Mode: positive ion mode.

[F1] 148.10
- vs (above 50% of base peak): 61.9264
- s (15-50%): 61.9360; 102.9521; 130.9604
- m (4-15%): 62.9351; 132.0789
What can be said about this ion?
Likely inorganic or metal-containing ion. (p = 0.80). Retention 12.5 min.

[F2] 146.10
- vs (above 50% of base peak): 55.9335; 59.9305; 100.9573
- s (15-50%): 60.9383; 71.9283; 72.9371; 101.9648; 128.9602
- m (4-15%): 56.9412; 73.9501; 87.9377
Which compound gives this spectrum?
Likely inorganic or metal-containing ion. (p = 0.80). Retention 12.5 min.

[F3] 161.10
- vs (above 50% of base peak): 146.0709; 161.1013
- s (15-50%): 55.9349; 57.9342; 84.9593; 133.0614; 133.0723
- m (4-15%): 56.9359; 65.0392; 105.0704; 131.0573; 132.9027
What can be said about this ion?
Likely inorganic or metal-containing ion. A better scan would help confirm this. (p = 0.78). Retention 12.5 min.

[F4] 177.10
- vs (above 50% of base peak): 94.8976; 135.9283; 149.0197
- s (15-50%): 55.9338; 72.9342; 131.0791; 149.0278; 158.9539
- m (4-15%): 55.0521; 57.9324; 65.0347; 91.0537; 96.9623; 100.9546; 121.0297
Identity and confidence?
Likely inorganic or metal-containing ion. A better scan would help confirm this. (p = 0.78). Retention 12.5 min.

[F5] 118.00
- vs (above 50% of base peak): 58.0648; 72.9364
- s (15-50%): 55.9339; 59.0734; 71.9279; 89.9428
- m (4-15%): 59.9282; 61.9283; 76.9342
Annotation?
Likely inorganic or metal-containing ion. (p = 0.80). Retention 12.5 min.

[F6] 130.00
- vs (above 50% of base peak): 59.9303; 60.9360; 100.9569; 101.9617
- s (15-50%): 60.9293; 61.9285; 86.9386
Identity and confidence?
Likely inorganic or metal-containing ion. (p = 0.80). Retention 12.5 min.

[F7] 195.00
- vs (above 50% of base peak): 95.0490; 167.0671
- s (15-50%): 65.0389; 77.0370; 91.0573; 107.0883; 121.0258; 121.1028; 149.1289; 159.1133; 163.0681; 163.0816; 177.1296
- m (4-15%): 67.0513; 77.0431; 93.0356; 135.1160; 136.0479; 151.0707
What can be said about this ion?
Formula: undetermined. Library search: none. Retention 12.5 min.

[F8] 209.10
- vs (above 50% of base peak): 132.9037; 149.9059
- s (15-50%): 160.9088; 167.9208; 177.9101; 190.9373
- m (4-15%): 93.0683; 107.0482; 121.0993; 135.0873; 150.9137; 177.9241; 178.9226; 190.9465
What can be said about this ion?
Likely inorganic or metal-containing ion. (p = 0.80). Retention 12.5 min.

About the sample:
Acquired on: ABI Sciex 5600 TripleTOF
Run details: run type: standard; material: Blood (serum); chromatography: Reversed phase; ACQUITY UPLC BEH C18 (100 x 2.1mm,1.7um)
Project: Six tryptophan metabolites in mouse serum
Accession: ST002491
